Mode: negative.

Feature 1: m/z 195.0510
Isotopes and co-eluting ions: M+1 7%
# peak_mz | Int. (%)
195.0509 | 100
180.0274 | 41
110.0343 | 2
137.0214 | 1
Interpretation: Tentatively 1,7-dimethyluric acid, Cn1c(=O)[nH]c2[nH]c(=O)n(C)c2c1=O (C7H8N4O3, [M-H]-). Confidence 0.58. Retention time: 4.5 min. Collision energy 30.
Ranked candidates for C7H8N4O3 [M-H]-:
- 1,7-dimethyluric acid, Cn1c(=O)[nH]c2[nH]c(=O)n(C)c2c1=O: 58%
- 6,8-dihydroxy-3,7-dimethylpurin-2-one, Cn1c(=O)[nH]c(=O)c2c1[nH]c(=O)n2C: 7%
- 1,3-dimethyluric acid, Cn1c(=O)c2[nH]c(=O)[nH]c2n(C)c1=O: 5%
- other: 30%
Peak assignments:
- 110.0343 C4H4N3O- (loss of C3H3NO2)
- 195.0509 C7H7N4O3- (precursor)

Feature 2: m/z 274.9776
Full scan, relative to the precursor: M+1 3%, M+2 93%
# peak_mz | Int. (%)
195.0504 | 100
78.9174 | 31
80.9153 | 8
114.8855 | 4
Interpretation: Best ion formula, uncertain: C6H12BrO7-. Another ion of the same compound would help confirm this. Confidence 0.54. Retention time: 4.6 min. Collision energy 30.
Peak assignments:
- 78.9174 Br- (loss of C6H12O7)
- 195.0504 C6H11O7- (loss of HBr)

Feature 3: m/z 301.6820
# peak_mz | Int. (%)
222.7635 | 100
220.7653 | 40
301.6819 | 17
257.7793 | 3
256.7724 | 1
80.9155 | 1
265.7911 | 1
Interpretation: Reads as inorganic or metal-containing ion. Confidence 0.80. Retention time: 4.6 min. Collision energy 30.

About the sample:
Species: Homo sapiens
Acquired on: Thermo Q Exactive Plus Orbitrap
Preparation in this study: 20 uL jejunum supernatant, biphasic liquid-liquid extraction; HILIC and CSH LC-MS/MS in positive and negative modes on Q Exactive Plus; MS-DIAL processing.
Material: jejunum lumen supernatant
Time: time point 19
Method: HILIC, negative mode
Sample metadata: factor: Time point 19
Dataset: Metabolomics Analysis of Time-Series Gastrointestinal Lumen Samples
